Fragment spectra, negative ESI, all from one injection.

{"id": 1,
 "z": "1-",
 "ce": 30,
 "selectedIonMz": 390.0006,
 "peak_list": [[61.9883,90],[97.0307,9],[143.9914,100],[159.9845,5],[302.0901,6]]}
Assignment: Probably not a sample metabolite as such: salt cluster ion, C8H12NO11Na4-. (p = 0.97). Observed at 22.0 min.

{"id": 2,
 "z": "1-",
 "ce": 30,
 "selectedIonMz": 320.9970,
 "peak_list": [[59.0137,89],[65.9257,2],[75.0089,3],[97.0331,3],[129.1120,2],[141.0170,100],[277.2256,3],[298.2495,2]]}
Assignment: Probably not a sample metabolite as such: salt cluster ion, C8H12O8Na2K-. (p = 0.96). Observed at 22.2 min.

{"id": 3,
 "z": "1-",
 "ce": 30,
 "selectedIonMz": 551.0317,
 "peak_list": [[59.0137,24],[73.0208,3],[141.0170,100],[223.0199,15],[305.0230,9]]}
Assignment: Probably not a sample metabolite as such: salt cluster ion, C14H21O14Na6-. (p = 0.94). Observed at 22.2 min.

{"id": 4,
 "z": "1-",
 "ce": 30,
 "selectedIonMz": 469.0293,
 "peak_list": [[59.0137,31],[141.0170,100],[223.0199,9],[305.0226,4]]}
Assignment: Probably not a sample metabolite as such: salt cluster ion, C12H18O12Na5-. (p = 0.92). Observed at 22.2 min.

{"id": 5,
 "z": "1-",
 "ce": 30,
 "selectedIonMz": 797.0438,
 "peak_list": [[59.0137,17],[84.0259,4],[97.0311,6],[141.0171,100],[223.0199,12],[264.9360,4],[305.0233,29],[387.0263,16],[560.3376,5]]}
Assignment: Probably not a sample metabolite as such: salt cluster ion, C20H30O20Na9-. (p = 0.82). Observed at 22.2 min.

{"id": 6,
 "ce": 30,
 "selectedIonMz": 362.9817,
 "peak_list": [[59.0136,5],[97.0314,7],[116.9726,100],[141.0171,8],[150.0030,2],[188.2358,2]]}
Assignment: Probably not a sample metabolite as such: salt cluster ion, C8H12O8ClNa4-. (p = 0.97). Observed at 22.2 min.

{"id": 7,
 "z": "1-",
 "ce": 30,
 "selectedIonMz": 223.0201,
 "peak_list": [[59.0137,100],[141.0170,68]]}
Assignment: Probably not a sample metabolite as such: salt cluster ion, C6H9O6Na2-. (p = 0.97). Observed at 22.1 min.

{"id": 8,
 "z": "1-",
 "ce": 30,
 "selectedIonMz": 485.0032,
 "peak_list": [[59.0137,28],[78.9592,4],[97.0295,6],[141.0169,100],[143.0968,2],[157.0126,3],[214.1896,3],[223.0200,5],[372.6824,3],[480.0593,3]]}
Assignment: Probably not a sample metabolite as such: salt cluster ion, C12H18O12Na4K-. (p = 0.81). Observed at 22.2 min.

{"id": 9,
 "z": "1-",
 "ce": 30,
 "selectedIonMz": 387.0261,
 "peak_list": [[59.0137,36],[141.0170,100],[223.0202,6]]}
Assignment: Probably not a sample metabolite as such: salt cluster ion, C10H15O10Na4-. (p = 0.86). Observed at 22.2 min.

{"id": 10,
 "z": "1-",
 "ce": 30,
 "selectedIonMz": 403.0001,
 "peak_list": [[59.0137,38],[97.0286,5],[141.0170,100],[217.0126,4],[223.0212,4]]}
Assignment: Probably not a sample metabolite as such: salt cluster ion, C8H15O12PNa3-. (p = 0.97). Observed at 22.2 min.

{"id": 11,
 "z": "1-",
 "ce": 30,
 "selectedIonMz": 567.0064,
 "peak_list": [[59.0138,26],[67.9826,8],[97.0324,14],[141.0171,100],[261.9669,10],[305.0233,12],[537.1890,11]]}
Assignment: Probably not a sample metabolite as such: salt cluster ion, C12H21O16PNa5-. (p = 0.65). Observed at 22.2 min.

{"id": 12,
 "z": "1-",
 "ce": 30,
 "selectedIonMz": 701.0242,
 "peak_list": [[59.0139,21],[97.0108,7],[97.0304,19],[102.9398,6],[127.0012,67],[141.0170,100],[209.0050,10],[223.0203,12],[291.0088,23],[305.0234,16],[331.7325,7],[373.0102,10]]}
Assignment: By mass alone: 97.0304 C5H5O2-, 59.0139 C2H3O2-. Observed at 22.2 min.

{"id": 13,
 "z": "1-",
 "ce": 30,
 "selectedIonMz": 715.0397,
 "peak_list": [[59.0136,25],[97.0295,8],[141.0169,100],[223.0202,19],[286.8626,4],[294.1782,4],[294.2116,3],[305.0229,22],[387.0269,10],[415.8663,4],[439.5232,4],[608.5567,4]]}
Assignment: Probably not a sample metabolite as such: salt cluster ion, C18H27O18Na8-. (p = 0.56). Observed at 22.1 min.

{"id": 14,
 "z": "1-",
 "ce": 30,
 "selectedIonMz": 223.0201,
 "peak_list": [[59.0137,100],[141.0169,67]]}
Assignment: Probably not a sample metabolite as such: salt cluster ion, C6H9O6Na2-. (p = 0.97). Observed at 22.3 min.

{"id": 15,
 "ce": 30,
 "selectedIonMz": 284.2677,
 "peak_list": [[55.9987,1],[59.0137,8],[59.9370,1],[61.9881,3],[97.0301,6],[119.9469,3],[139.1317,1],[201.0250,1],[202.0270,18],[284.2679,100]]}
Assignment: Best ion formula, uncertain: C18H35O2-. What was isolated is the M+1 isotope of that ion. Observed at 22.1 min.

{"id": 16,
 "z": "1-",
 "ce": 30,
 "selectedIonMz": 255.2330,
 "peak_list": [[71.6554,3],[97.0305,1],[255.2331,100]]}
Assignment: Best ion formula, uncertain: C16H31O2-. A better scan would help confirm this. Observed at 22.2 min.

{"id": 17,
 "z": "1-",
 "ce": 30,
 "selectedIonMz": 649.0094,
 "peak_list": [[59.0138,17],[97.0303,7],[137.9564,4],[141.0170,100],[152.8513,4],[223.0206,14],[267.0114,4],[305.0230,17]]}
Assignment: Probably not a sample metabolite as such: salt cluster ion, C14H24O18PNa6-. (p = 0.87). Observed at 22.3 min.

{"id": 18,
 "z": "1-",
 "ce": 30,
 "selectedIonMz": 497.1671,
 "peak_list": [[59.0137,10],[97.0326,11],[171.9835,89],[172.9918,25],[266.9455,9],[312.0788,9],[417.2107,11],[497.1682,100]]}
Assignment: Likely formula C24H34O7S2 ([M-H]-, ion C24H33O7S2-). Likely class: Benzene and substituted derivatives. A better scan would help confirm this. (p = 0.92). Observed at 22.0 min.
Structure candidates for C24H34O7S2 [M-H]-, most likely first: 3-dodecyl-4-(4-sulfophenoxy)benzenesulfonic acid, CCCCCCCCCCCCc1cc(S(=O)(=O)O)ccc1Oc1ccc(S(=O)(=O)O)cc1: 9%; 4-dodecyl-2-(4-sulfophenoxy)benzenesulfonic acid, CCCCCCCCCCCCc1ccc(S(=O)(=O)O)c(Oc2ccc(S(=O)(=O)O)cc2)c1: 9%; 2-dodecyl-4-(4-sulfophenoxy)benzenesulfonic acid, CCCCCCCCCCCCc1cc(Oc2ccc(S(=O)(=O)O)cc2)ccc1S(=O)(=O)O: 7%; 5-dodecyl-2-(4-sulfophenoxy)benzenesulfonic acid, CCCCCCCCCCCCc1ccc(Oc2ccc(S(=O)(=O)O)cc2)c(S(=O)(=O)O)c1: 5%; not listed: 70%
Peaks: 59.0137: C2H3O2-; 171.9835: C6H4O4S-•; 172.9918: C6H5O4S-; 417.2107: C24H33O4S- (SO3 lost); 497.1682: precursor

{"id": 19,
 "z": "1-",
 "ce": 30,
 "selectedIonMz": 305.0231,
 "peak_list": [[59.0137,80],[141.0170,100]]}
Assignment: Probably not a sample metabolite as such: salt cluster ion, C8H12O8Na3-. (p = 0.97). Observed at 22.3 min.

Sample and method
Species: Mus musculus
MS platform: Thermo Q Exactive Plus Orbitrap
Material: Neuro2A cells
Time: 48 hours after transfection
Strain: N2A Piezo1 knockout cell line
Method: negative ionization, reversed phase lipidomics
Sample: chromatography: Reversed phase; Agilent InfinityLab Poroshell 120 EC-C18 (100 x 3mm,2.7um)
Title: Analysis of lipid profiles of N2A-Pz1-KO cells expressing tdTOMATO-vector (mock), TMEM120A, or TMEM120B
